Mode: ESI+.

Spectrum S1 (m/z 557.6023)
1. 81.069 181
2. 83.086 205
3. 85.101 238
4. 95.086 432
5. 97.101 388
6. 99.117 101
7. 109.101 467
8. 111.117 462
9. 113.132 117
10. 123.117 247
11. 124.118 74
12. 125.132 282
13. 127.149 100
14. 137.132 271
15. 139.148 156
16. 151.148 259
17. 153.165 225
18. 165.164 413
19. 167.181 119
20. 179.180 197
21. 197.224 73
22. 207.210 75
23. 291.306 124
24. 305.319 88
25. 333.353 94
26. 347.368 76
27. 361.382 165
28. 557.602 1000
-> Ion formula probably C40H77+. Elutes at 686 s.
Peak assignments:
m/z 81.069 C6H9+
m/z 83.086 C6H11+
m/z 85.101 C6H13+
m/z 95.086 C7H11+
m/z 97.101 C7H13+
m/z 99.117 C7H15+
m/z 109.101 C8H13+
m/z 111.117 C8H15+
m/z 113.132 C8H17+
m/z 123.117 C9H15+
m/z 125.132 C9H17+
m/z 127.149 C9H19+
m/z 137.132 C10H17+
m/z 139.148 C10H19+
m/z 151.148 C11H19+
m/z 165.164 C12H21+
m/z 179.180 C13H23+
m/z 207.210 C15H27+
m/z 291.306 C21H39+
m/z 333.353 C24H45+
m/z 347.368 C25H47+
m/z 361.382 C26H49+ loss of C14H28
m/z 557.602 C40H77+ precursor

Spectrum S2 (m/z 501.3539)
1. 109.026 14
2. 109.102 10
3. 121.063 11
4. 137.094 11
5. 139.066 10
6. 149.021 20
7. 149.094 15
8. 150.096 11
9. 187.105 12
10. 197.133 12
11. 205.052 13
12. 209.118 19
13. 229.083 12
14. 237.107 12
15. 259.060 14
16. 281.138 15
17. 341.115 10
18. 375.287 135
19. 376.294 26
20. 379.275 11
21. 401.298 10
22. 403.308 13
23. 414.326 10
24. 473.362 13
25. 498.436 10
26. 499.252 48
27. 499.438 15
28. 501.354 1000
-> Ion formula probably C29H50NaO5+. Another ion of the same compound would help confirm this. Elutes at 696 s.
Peak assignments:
m/z 109.026 C4H6NaO2+
m/z 121.063 C6H10NaO+
m/z 137.094 C7H14NaO+
m/z 149.021 C6H6NaO3+
m/z 149.094 C8H14NaO+
m/z 197.133 C15H17+
m/z 209.118 C12H17O3+
m/z 229.083 C12H14NaO3+
m/z 281.138 C15H21O5+
m/z 375.287 C22H40NaO3+ loss of C7H10O2
m/z 473.362 C28H50NaO4+ loss of CO
m/z 501.354 C29H50NaO5+ precursor

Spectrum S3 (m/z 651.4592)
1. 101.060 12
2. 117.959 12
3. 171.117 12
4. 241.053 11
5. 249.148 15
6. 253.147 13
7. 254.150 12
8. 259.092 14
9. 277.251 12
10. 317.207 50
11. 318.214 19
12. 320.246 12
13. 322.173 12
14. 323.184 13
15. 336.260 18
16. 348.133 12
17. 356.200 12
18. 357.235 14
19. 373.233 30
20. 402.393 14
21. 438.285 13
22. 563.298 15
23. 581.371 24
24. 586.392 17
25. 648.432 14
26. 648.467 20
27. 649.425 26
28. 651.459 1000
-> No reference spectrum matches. No confident formula. Fragments with one fitting formula: 171.117 C13H15+, 101.060 C5H9O2+. Elutes at 696 s.

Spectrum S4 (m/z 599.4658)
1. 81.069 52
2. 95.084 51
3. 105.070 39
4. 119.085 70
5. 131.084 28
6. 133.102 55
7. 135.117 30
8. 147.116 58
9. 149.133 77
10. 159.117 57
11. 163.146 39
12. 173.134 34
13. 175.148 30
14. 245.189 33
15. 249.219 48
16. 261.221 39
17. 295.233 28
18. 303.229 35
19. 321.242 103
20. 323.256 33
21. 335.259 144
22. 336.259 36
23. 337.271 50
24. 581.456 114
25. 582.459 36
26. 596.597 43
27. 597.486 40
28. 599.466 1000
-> Ion formula probably C38H63O5+. Elutes at 696 s.
Peak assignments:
m/z 81.069 C6H9+
m/z 105.070 C8H9+
m/z 119.085 C9H11+
m/z 133.102 C10H13+
m/z 135.117 C10H15+
m/z 147.116 C11H15+
m/z 149.133 C11H17+
m/z 159.117 C12H15+
m/z 175.148 C13H19+
m/z 245.189 C17H25O+
m/z 261.221 C18H29O+
m/z 321.242 C20H33O3+
m/z 335.259 C21H35O3+
m/z 581.456 C38H61O4+ loss of H2O
m/z 599.466 C38H63O5+ precursor

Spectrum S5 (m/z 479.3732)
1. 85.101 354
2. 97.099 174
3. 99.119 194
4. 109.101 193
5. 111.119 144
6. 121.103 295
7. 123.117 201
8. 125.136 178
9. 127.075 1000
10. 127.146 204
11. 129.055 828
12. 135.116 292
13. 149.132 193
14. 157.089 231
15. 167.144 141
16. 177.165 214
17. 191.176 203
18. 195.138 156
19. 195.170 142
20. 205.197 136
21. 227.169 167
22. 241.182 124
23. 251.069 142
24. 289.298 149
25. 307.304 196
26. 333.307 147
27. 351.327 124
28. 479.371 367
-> Ion formula probably C29H51O5+. Elutes at 698 s.
Peak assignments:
m/z 85.101 C6H13+
m/z 109.101 C8H13+
m/z 123.117 C9H15+
m/z 127.075 C7H11O2+
m/z 129.055 C6H9O3+
m/z 135.116 C10H15+
m/z 149.132 C11H17+
m/z 167.144 C11H19O+
m/z 177.165 C13H21+
m/z 195.138 C12H19O2+
m/z 351.327 C23H43O2+ loss of C6H8O3
m/z 479.371 C29H51O5+ precursor
Chance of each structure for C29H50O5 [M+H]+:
Homocastasterone, CCC(C(C)C)C(O)C(O)C(C)C1CCC2C3CC(=O)C4CC(O)C(O)CC4(C)C3CCC12C, p=14%
CCC(C)C1CC2OC3C(C)CC4(CC(C)C5OC(CC(C)C)(C(C)C)CC5O4)OC3CC2O1, p=10%
none of these, p=76%

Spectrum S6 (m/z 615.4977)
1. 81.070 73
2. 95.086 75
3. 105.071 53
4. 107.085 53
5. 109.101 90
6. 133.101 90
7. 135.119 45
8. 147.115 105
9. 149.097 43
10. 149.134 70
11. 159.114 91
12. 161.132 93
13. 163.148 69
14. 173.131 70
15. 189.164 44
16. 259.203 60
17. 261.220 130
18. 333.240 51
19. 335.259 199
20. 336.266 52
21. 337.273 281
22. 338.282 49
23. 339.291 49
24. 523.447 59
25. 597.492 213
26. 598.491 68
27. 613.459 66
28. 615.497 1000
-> Ion formula probably C39H67O5+. Elutes at 692 s.

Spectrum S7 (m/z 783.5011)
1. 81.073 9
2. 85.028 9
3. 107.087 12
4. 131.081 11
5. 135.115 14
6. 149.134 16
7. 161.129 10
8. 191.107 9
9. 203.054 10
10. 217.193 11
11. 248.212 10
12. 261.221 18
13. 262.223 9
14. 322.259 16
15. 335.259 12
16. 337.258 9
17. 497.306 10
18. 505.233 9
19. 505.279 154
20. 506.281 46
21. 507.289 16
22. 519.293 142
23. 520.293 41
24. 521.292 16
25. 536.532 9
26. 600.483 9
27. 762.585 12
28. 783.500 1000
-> Ion formula probably C44H72NaO10+. Elutes at 696 s.
Peak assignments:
m/z 85.028 C4H5O2+
m/z 191.107 C12H15O2+
m/z 203.054 C6H12NaO6+
m/z 261.221 C18H29O+
m/z 335.259 C21H35O3+
m/z 337.258 C17H37O6+
m/z 497.306 C25H46NaO8+
m/z 783.500 C44H72NaO10+ precursor

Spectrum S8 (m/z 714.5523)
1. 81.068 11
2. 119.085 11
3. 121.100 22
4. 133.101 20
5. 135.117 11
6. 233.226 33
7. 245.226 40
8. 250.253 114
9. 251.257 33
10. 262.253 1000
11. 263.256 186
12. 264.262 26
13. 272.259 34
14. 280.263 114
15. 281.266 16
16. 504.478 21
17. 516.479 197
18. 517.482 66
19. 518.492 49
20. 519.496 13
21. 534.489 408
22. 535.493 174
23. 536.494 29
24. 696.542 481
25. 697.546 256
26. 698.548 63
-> Tentatively the lipid HexCer 34:2;O3 (C40H75NO9, [M+H]+). Elutes at 691 s.
Peak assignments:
m/z 250.253 C17H32N+
m/z 262.253 C18H32N+
m/z 280.263 C18H34NO+
m/z 516.479 C34H62NO2+ loss of C6H14O7
m/z 518.492 C34H64NO2+ loss of C6H12O7
m/z 534.489 C34H64NO3+ loss of C6H12O6
m/z 696.542 C40H74NO8+ loss of H2O
m/z 697.546 C40H75NO8+•

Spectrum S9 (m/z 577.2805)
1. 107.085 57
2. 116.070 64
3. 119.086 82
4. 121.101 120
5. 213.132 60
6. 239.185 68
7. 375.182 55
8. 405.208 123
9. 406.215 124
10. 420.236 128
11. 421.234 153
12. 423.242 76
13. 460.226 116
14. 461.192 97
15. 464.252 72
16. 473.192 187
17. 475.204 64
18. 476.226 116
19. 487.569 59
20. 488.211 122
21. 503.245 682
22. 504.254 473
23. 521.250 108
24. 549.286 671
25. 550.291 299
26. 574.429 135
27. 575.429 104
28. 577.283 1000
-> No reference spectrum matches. No confident formula. Neutral losses: CO to 549.286. Fragments with one fitting formula: 121.101 C9H13+, 119.086 C9H11+, 116.070 C5H10NO2+, 107.085 C8H11+. Elutes at 689 s.

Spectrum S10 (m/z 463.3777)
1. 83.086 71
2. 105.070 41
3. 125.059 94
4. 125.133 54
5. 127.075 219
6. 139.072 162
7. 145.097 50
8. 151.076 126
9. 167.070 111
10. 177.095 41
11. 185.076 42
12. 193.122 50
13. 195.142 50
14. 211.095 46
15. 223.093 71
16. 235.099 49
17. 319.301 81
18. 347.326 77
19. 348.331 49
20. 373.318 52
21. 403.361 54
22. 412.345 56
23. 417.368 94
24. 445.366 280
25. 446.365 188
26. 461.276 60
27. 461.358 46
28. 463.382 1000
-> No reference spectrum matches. No confident formula. Neutral losses: H2O to 445.366. Fragments with one fitting formula: 145.097 C6H13N2O2+, 125.133 C9H17+, 105.070 C8H9+, 83.086 C6H11+. Elutes at 692 s.

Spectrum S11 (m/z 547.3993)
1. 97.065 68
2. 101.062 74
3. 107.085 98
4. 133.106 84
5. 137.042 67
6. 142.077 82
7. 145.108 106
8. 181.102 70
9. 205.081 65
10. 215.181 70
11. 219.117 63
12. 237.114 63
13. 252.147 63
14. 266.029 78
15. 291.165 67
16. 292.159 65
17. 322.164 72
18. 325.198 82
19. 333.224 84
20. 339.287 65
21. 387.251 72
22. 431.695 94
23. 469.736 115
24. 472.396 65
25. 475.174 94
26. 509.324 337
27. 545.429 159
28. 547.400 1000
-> Ion formula probably C33H55O6+. Elutes at 700 s.

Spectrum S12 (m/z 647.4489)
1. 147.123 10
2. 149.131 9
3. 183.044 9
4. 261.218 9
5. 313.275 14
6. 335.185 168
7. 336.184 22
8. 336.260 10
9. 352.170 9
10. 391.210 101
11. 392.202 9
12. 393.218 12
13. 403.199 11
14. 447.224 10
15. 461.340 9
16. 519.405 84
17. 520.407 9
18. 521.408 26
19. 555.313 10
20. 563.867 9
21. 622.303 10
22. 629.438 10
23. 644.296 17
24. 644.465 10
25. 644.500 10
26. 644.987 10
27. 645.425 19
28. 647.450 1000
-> C36H64NaO8+; most likely C36H64O8 as [M+Na]+. No structure assigned. A better scan would help confirm this. Elutes at 687 s.
Peak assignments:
m/z 183.044 C12H7O2+
m/z 261.218 C16H30NaO+
m/z 313.275 C19H37O3+
m/z 335.185 C19H27O5+
m/z 391.210 C20H32NaO6+
m/z 629.438 C36H62NaO7+ loss of H2O
m/z 647.450 C36H64NaO8+ precursor

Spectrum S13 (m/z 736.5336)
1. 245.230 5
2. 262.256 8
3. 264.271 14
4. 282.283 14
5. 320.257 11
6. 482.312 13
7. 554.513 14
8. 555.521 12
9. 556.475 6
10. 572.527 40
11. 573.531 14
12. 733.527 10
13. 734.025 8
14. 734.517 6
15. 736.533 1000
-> Ion formula probably C40H75NNaO9+. A better scan would help confirm this. Elutes at 688 s.
Peak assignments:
m/z 554.513 C34H68NO4+ loss of C6H7NaO5
m/z 572.527 C34H70NO5+ loss of C6H5NaO4
m/z 736.533 C40H75NNaO9+ precursor

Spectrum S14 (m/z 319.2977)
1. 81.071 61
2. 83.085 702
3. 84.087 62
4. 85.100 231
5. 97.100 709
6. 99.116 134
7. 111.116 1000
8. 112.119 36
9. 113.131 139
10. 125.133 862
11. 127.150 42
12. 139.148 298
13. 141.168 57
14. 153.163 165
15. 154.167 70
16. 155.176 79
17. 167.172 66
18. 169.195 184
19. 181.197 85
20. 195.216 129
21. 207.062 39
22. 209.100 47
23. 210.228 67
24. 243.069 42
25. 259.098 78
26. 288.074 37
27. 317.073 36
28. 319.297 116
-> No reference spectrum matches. No confident formula. Fragments with one fitting formula: 169.195 C12H25+, 153.163 C11H21+, 139.148 C10H19+, 125.133 C9H17+, 111.116 C8H15+, 99.116 C7H15+, 97.100 C7H13+, 83.085 C6H11+. Elutes at 686 s.

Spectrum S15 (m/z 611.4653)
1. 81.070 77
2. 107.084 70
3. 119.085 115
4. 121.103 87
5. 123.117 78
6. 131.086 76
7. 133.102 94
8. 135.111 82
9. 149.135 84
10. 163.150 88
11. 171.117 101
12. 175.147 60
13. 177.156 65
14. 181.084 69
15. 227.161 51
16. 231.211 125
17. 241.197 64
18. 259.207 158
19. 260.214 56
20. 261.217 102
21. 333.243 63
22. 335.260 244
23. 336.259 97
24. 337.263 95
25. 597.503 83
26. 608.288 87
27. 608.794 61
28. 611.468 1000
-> Ion formula probably C39H63O5+. Elutes at 697 s.

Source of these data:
Organism: Citrus sinensis
Acquired on: maXis 4G
Preparation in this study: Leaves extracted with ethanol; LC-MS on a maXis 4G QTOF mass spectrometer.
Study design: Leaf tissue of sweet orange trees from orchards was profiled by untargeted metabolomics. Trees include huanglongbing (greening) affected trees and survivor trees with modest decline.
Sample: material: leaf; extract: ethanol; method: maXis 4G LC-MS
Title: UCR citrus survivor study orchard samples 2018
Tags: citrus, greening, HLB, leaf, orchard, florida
